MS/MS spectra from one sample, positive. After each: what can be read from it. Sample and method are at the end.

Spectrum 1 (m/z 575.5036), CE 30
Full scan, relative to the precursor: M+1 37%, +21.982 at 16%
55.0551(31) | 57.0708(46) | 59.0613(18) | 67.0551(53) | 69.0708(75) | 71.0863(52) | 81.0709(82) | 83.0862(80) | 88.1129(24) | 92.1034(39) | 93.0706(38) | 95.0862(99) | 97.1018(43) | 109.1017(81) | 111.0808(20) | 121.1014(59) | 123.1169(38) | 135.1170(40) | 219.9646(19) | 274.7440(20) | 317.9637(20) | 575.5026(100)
By mass alone: 135.1170 C10H15+, 123.1169 C9H15+, 121.1014 C9H13+, 109.1017 C8H13+, 97.1018 C7H13+, 95.0862 C7H11+, 93.0706 C7H9+, 88.1129 C5H14N+, 83.0862 C6H11+, 81.0709 C6H9+, 71.0863 C5H11+, 69.0708 C5H9+, 67.0551 C5H7+, 59.0613 C2H7N2+, 57.0708 C4H9+, 55.0551 C4H7+. Elutes at 213 s.

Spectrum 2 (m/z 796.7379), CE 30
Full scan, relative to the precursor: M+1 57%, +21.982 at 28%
57.0708(31) (C4H9+) | 69.0707(12) (C5H9+) | 71.0864(49) (C5H11+) | 78.8766(11) | 81.0709(23) (C6H9+) | 83.0863(17) (C6H11+) | 85.1019(32) (C6H13+) | 94.1177(12) | 95.0861(46) (C7H11+) | 96.9775(13) | 109.1016(33) (C8H13+) | 147.8179(12) | 148.0304(10) | 211.2066(13) (C14H27O+) | 233.9215(12) | 239.2380(21) (C16H31O+) | 509.9515(14) | 523.4724(100) | 533.7689(13) | 535.7955(11) | 551.5024(53) | 655.3990(14)
Ion formula C49H98NO6+; adduct and structure open. Estimated probability 1.00. Elutes at 215 s.

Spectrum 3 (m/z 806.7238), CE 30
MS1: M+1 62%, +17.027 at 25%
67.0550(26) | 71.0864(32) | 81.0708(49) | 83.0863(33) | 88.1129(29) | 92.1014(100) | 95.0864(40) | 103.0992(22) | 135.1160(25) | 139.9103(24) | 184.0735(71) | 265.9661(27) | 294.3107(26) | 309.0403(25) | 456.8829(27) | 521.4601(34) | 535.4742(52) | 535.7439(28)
By mass alone: 103.0992 C3H11N4+, 95.0864 C7H11+, 88.1129 C5H14N+, 83.0863 C6H11+, 81.0708 C6H9+, 71.0864 C5H11+, 67.0550 C5H7+. Elutes at 211 s.

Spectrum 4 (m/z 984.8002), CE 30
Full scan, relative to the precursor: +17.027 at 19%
71.1031(36) | 79.0550(74) (C6H7+) | 81.0705(60) (C6H9+) | 91.0546(57) (C7H7+) | 93.0706(100) (C7H9+) | 95.0861(60) (C7H11+) | 131.0860(69) (C10H11+) | 133.1018(41) (C10H13+) | 145.1012(45) (C11H13+) | 187.1474(45) | 259.9799(40) | 560.5944(48) | 566.1639(45) | 639.5290(58) | 929.0673(46)
Ion formula probably C64H106NO6+. Elutes at 212 s.

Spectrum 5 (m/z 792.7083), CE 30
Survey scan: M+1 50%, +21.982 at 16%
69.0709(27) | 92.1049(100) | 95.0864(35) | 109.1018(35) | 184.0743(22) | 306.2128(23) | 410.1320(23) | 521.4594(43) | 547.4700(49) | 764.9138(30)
Ion formula probably C49H94NO6+. Elutes at 211 s.

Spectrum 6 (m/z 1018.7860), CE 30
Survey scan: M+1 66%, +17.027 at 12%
79.0552(23) (C6H7+) | 81.0700(31) (C6H9+) | 91.0549(64) (C7H7+) | 92.1025(100) | 93.0708(34) (C7H9+) | 95.0860(38) (C7H11+) | 105.0707(36) (C8H9+) | 109.1014(22) (C8H13+) | 119.0864(32) (C9H11+) | 119.9438(24) | 145.1004(38) | 157.1017(27) (C12H13+) | 227.0000(26) | 378.6872(23) | 589.7988(25) | 645.1268(24) | 782.4450(24)
Ion formula C65H105NNaO6+; adduct and structure open. This ion alone may not settle the call. Estimated probability 0.98. Elutes at 209 s.

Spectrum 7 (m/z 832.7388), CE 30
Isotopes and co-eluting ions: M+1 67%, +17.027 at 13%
69.0706(30) (C5H9+) | 71.0864(31) (C5H11+) | 81.0708(51) (C6H9+) | 83.0863(41) (C6H11+) | 88.1127(22) | 92.1046(100) | 95.0861(59) (C7H11+) | 97.1022(32) (C7H13+) | 109.1018(48) (C8H13+) | 121.1017(30) (C9H13+) | 179.8520(19) | 199.8508(20) | 429.4584(22) | 535.4730(43) (C34H63O4+) | 547.4682(40) | 561.4883(35) | 563.5058(30) (C36H67O4+)
Ion formula C52H98NO6+; adduct and structure open. Likely class: Glycerolipids. Estimated probability 1.00. Elutes at 212 s.

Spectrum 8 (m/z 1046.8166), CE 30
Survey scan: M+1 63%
79.0551(59) (C6H7+) | 81.0705(70) (C6H9+) | 91.0551(79) (C7H7+) | 92.1049(100) | 93.0705(54) (C7H9+) | 105.0704(56) (C8H9+) | 107.0861(34) (C8H11+) | 117.0700(47) (C9H9+) | 119.0858(44) (C9H11+) | 120.8610(37) | 121.1017(36) (C9H13+) | 131.0856(63) (C10H11+) | 133.1012(36) (C10H13+) | 168.9840(36) | 177.2200(34) | 193.1664(38) | 220.1828(32) (C15H24O+•) | 306.1974(41) (C20H27NaO+•) | 498.3971(36) | 580.5095(34) (C37H67NNaO2+) | 884.3652(40) | 972.5736(40)
Ion formula probably C67H109NNaO6+. This ion alone may not settle the call. Estimated probability 0.81. Elutes at 211 s.

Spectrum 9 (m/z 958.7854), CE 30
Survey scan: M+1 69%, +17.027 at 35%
67.0549(31) (C5H7+) | 79.0548(45) (C6H7+) | 81.0706(70) (C6H9+) | 83.0861(29) (C6H11+) | 91.0553(33) (C7H7+) | 92.1047(100) | 93.0707(49) (C7H9+) | 95.0860(77) (C7H11+) | 97.1017(25) (C7H13+) | 102.1276(32) | 119.0855(47) (C9H11+) | 121.1010(38) (C9H13+) | 133.1014(32) (C10H13+) | 157.9448(23) | 210.8809(29) | 243.1847(29) | 528.5966(30) | 613.5175(35) | 701.9637(29)
Ion formula probably C62H104NO6+. Estimated probability 0.83. Elutes at 212 s.

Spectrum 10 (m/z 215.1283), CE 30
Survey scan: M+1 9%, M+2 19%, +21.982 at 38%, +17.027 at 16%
92.1007(85) | 92.1070(38) | 95.0865(24) (C7H11+ (C4H8O4 lost)) | 97.0654(66) (C6H9O+ (C5H10O3 lost)) | 99.0445(40) (C5H7O2+ (C6H12O2 lost)) | 109.0651(32) (C7H9O+ (C4H10O3 lost)) | 109.1012(25) (C8H13+ (C3H6O4 lost)) | 117.0931(20) | 122.1438(22) | 123.0807(100) (C8H11O+ (C3H8O3 lost))
Ion C11H19O4+, likely [M+H]+ of C11H18O4; structure open. Estimated probability 0.80. Elutes at 208 s.

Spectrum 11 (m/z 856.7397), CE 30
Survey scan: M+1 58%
67.0553(28) (C5H7+) | 71.0864(55) (C5H11+) | 81.0708(100) (C6H9+) | 83.0862(67) (C6H11+) | 92.1056(99) | 95.0861(62) (C7H11+) | 109.1018(48) (C8H13+) | 535.4756(57) (C34H63O4+)
Ion formula probably C54H98NO6+. Elutes at 211 s.

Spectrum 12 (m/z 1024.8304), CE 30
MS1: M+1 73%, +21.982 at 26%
79.0549(43) (C6H7+) | 81.0706(90) (C6H9+) | 91.0549(71) (C7H7+) | 92.1009(44) | 93.0703(100) (C7H9+) | 95.0861(77) (C7H11+) | 97.1014(29) (C7H13+) | 105.0703(69) (C8H9+) | 107.0860(60) (C8H11+) | 109.1017(40) (C8H13+) | 117.0701(25) (C9H9+) | 119.0853(24) (C9H11+) | 121.1018(40) (C9H13+) | 131.0858(64) (C10H11+) | 133.1015(41) (C10H13+) | 135.1173(24) (C10H15+) | 145.1015(39) (C11H13+) | 147.1181(26) (C11H15+) | 159.1170(34) (C12H15+) | 185.1333(25) (C14H17+) | 679.5649(25) | 703.5669(23)
Ion formula probably C67H110NO6+. Elutes at 213 s.

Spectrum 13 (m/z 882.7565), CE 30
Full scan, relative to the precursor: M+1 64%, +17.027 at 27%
67.0551(57) (C5H7+) | 69.0708(40) (C5H9+) | 71.0866(42) (C5H11+) | 79.0550(30) (C6H7+) | 81.0706(73) (C6H9+) | 83.0862(54) (C6H11+) | 92.1023(99) | 93.0707(30) (C7H9+) | 95.0863(100) (C7H11+) | 107.0858(29) (C8H11+) | 109.1017(75) (C8H13+) | 119.0862(48) (C9H11+) | 121.1014(46) (C9H13+) | 123.1177(27) (C9H15+) | 135.1170(33) (C10H15+) | 149.1331(25) (C11H17+) | 197.0811(55) (C10H13O4+) | 537.4863(54) | 561.4875(31) | 563.5000(27) | 682.9885(24) | 740.0663(24)
Ion C56H100NO6+, likely [M+NH4]+ of C56H96O6; structure open. This scan alone may not settle the call. Estimated probability 0.92. Elutes at 212 s.

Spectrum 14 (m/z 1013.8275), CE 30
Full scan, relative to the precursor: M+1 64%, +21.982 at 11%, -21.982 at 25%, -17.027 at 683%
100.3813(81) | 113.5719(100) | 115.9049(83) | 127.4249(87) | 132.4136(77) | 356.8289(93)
Ion formula C65H109N2O6+; adduct and structure open. This ion alone may not settle the call. Some main peaks are unassigned, so the spectrum may be mixed. Elutes at 213 s.

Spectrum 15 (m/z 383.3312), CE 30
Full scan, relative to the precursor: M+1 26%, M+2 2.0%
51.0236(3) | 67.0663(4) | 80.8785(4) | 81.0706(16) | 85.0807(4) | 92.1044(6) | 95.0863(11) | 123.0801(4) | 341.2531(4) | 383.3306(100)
By mass alone: 95.0863 C7H11+, 81.0706 C6H9+, 51.0236 C4H3+. Elutes at 210 s.

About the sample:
Sample origin: Homo sapiens
MS platform: Thermo Q Exactive Orbitrap
Sample: strain: A375; extract: methanol; method: positive ion mode, C18 reversed phase; material: melanoma cells; chromatography: Reversed phase; Phenomenex Kinetex C18 (30 x 2.1mm,1.7 um)
Title: Ranolazine induced metabolic rewiring improves melanoma responses to targeted therapy and immunotherapy - lipidomics
Repository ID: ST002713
